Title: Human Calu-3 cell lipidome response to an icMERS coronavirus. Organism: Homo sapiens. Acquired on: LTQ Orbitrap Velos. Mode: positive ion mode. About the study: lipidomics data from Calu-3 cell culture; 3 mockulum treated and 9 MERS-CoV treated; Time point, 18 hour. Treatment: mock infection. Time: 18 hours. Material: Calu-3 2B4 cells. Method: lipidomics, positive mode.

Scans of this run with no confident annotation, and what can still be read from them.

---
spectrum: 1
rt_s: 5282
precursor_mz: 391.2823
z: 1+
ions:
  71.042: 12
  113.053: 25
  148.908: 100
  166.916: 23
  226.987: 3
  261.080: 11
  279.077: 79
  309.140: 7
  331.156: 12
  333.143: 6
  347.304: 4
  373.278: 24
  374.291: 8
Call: Ion formula probably C24H39O4+. Much of the strong signal is not assigned to this ion.

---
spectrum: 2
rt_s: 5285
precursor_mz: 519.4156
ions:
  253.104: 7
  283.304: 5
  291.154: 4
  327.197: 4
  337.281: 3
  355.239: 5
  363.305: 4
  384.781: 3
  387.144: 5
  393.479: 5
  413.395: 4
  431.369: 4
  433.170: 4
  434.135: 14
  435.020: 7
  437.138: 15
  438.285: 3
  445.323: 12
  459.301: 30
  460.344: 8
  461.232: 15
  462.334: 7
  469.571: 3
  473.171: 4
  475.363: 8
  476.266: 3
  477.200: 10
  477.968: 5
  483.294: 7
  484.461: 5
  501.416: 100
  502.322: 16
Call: Ion formula probably C31H55N2O4+. A better scan would help confirm this. Much of the strong signal is not assigned to this ion.

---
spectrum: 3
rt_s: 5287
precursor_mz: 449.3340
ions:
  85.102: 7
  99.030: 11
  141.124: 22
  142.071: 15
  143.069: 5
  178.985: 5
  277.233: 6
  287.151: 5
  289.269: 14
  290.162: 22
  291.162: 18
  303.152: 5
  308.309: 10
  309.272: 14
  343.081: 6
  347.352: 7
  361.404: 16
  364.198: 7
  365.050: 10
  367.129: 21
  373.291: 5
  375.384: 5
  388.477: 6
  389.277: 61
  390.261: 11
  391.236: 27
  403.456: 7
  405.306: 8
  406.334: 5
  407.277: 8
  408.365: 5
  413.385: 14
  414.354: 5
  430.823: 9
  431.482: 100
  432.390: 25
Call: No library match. No confident formula. Neutral losses: C3H9N to 390.261. Small ions: 85.102 C6H13+.

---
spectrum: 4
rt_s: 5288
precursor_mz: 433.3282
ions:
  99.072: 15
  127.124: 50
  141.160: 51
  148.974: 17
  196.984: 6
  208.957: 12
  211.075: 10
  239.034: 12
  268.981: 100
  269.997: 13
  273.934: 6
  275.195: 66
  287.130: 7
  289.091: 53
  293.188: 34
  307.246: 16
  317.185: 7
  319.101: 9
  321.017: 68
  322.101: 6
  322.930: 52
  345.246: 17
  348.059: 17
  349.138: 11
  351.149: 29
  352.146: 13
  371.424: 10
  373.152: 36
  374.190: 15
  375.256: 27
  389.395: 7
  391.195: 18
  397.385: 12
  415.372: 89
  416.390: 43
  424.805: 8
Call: Ion formula probably C27H45O4+. A better scan would help confirm this. Much of the strong signal is not assigned to this ion.

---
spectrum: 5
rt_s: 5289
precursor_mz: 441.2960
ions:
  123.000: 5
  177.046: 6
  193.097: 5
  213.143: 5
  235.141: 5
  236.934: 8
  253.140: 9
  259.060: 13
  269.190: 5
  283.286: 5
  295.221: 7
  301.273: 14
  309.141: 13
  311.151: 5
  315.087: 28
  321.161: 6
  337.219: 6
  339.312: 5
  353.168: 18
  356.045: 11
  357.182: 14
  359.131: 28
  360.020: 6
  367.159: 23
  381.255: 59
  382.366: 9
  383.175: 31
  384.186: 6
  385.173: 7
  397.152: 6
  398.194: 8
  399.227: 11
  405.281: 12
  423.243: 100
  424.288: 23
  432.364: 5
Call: Ion formula probably C26H42NaO4+. Another ion of the same compound would help confirm this.

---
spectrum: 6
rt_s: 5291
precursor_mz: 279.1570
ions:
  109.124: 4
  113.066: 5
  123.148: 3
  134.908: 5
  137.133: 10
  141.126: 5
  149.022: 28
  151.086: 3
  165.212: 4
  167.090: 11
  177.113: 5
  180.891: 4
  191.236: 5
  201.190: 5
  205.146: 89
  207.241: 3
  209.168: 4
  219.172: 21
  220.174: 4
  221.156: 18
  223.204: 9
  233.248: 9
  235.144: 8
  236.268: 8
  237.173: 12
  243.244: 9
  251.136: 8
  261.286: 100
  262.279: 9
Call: Ion formula probably C16H23O4+. A better scan would help confirm this. Much of the strong signal is not assigned to this ion.

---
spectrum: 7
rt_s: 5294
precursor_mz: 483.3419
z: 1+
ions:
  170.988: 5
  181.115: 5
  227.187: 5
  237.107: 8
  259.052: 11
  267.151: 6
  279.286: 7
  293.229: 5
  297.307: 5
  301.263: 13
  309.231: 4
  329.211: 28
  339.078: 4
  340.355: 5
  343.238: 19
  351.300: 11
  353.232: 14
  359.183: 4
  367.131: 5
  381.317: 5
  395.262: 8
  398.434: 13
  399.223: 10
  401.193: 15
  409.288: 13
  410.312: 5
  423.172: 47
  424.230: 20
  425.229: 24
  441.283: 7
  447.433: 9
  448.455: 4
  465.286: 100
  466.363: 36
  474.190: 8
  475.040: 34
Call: Composition C29H48NaO4+; not identified further. A better scan would help confirm this.

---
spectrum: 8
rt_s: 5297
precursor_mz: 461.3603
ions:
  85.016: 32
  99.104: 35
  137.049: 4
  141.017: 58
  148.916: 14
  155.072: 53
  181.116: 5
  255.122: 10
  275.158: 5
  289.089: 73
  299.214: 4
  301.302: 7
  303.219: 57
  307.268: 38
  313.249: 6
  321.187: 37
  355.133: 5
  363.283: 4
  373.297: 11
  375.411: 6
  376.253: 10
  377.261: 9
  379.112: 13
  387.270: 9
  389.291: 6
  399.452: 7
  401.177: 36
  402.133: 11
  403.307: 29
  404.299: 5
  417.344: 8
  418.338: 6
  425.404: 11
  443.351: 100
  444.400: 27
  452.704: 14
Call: Ion formula probably C29H49O4+. Much of the strong signal is not assigned to this ion.
